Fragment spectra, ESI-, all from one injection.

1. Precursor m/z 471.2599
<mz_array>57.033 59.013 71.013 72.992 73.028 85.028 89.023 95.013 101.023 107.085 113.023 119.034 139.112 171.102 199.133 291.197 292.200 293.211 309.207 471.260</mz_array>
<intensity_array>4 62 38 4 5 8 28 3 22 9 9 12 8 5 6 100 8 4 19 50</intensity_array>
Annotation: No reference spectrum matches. Formula: undetermined. Precursor loses C6H10O5 to 309.207, C6H12O6 to 291.197. Collision energy 27.5.

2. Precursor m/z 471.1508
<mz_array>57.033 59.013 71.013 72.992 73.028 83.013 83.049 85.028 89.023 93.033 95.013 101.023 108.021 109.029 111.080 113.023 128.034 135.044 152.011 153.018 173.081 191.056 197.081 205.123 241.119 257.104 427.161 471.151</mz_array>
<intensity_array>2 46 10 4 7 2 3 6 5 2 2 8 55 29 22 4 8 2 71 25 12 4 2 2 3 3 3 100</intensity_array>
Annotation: Tentative composition C21H27O12-. This spectrum alone may not be enough to confirm it. Collision energy 27.5.

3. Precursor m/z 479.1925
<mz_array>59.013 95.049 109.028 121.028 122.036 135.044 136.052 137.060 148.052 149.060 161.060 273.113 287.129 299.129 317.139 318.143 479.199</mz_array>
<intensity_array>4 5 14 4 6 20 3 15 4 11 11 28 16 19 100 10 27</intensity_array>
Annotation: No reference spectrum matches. Formula: undetermined. Precursor loses C6H10O5 to 317.139, C6H12O6 to 299.129. Low-mass fragments fit 122.036 C5H4N3O-. Collision energy 27.5.

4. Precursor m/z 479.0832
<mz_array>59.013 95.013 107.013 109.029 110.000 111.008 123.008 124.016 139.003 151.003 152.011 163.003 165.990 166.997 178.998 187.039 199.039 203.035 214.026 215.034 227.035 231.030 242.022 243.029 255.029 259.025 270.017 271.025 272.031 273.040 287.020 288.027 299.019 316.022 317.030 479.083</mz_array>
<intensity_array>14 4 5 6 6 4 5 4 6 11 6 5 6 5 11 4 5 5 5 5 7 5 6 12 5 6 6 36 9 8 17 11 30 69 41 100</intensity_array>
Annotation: [M-H]- of C21H20O13; probably Myricetin-3-O-galactoside, O=c1c(OC2OC(CO)C(O)C(O)C2O)c(-c2cc(O)c(O)c(O)c2)oc2cc(O)cc(O)c12 or a near isomer. Class: Flavonoids. Collision energy 27.5.
Fragment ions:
- 187.039 = C11H7O3-
- 199.039 = C12H7O3-
- 203.035 = C11H7O4-
- 227.035 = C13H7O4-
- 231.030 = C12H7O5-
- 259.025 = C13H7O6-
- 273.040 = C14H9O6-
- 288.027 = C14H8O7-•
- 316.022 = C15H8O8-•
- 479.083 = precursor

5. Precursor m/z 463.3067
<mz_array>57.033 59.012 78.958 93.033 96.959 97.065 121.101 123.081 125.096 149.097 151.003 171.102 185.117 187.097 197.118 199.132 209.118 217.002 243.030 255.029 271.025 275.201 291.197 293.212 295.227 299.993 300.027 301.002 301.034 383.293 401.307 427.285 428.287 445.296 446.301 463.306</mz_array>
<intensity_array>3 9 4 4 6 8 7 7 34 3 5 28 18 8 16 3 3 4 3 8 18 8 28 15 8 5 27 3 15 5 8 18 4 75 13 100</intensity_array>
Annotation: [M-H]- of C27H44O6; best candidate, uncertain: Ecdysone, CC(C(O)CCC(C)(C)O)C1CCC2(O)C3=CC(=O)C4CC(O)C(O)CC4(C)C3CCC12C. Collision energy 27.5.

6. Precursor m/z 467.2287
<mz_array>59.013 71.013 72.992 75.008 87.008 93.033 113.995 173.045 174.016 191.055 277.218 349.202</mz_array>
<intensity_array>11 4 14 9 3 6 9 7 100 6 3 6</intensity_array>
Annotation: Tentative composition C24H35O9-. Collision energy 27.5.

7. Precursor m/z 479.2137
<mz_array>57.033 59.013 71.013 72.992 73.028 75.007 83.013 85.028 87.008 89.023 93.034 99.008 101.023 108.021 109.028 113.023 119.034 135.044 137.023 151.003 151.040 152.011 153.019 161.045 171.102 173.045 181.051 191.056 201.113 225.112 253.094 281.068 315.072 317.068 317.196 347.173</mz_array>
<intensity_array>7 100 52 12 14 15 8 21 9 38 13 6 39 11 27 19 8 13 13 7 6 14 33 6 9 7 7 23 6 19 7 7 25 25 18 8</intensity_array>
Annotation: Composition C21H35O12-; not identified further. Collision energy 27.5.

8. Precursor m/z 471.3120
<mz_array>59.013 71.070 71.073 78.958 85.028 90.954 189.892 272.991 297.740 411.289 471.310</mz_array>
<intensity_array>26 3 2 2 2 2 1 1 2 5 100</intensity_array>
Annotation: Tentative composition C29H43O5-. Collision energy 27.5.

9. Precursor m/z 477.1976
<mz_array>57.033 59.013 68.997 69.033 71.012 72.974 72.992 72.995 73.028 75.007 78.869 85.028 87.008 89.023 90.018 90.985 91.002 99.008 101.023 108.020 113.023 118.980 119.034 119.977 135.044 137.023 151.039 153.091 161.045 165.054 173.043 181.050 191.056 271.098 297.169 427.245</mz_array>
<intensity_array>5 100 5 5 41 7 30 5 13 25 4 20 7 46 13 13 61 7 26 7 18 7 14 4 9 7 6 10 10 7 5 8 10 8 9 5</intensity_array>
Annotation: Ion C21H33O12-, likely [M-H]- of C21H34O12; structure open. Collision energy 27.5.

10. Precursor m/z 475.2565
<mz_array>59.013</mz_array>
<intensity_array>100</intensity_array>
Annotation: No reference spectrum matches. Ranked ion formulas (unconfirmed): C24H35N4O6- (score 0.11, explains 89%). Collision energy 27.5.

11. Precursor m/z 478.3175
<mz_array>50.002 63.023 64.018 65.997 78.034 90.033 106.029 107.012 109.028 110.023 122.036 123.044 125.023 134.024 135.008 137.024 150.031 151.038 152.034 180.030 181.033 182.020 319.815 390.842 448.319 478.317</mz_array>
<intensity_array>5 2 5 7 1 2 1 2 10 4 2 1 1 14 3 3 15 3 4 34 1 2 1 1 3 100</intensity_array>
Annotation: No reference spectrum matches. Formula: undetermined. Low-mass fragments fit 150.031 C6H4N3O2-, 122.036 C5H4N3O-. Collision energy 27.5.

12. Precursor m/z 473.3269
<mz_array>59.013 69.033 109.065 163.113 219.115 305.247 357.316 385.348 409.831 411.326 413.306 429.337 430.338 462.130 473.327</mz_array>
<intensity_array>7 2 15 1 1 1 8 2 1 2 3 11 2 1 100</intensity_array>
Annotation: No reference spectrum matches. Formula: undetermined. Precursor loses CO2 to 429.337, C2H4O2 to 413.306. Low-mass fragments fit 163.113 C11H15O-. Collision energy 27.5.

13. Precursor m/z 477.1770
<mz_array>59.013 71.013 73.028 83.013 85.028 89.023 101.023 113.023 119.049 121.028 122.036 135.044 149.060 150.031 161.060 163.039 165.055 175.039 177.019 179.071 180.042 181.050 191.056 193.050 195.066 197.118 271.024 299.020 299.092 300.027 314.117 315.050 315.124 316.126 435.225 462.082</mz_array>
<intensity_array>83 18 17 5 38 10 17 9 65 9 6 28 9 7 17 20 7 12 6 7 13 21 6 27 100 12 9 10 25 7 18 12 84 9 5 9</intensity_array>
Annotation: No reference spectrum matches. Formula: undetermined. Precursor loses C6H10O5 to 315.124. Low-mass fragments fit 150.031 C6H4N3O2-, 122.036 C5H4N3O-. Collision energy 27.5.

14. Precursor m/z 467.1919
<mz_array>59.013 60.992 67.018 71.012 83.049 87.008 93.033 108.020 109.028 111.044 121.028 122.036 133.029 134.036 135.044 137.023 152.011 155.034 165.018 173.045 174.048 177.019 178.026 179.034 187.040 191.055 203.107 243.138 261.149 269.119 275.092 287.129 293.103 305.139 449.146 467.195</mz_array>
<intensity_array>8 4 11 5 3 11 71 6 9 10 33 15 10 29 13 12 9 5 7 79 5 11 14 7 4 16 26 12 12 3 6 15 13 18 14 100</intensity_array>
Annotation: Probably not a sample metabolite as such: magnesium adduct ion, MgC17H35N2O9S-. Collision energy 27.5.

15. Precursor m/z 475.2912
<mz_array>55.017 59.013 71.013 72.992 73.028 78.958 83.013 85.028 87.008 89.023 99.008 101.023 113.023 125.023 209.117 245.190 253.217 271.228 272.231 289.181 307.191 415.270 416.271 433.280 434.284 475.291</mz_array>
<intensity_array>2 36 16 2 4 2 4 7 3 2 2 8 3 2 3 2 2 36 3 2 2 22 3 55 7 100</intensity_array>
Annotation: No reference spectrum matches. Formula: undetermined. Precursor loses C2H2O to 433.280, C2H4O2 to 415.270. Collision energy 27.5.

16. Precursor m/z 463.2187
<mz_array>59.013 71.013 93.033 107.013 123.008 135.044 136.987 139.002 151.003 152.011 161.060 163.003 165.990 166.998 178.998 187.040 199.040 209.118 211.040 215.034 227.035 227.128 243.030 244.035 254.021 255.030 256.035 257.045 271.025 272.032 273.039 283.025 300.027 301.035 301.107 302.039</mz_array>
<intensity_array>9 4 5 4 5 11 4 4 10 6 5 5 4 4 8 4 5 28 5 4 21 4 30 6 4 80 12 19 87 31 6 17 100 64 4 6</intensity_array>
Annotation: Tentative composition C21H35O11-. This spectrum alone may not be enough to confirm it. Much of the strong signal is not assigned to this ion. Collision energy 27.5.

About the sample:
Species named by the depositors: Morus alba
Instrument: Q Exactive
Project: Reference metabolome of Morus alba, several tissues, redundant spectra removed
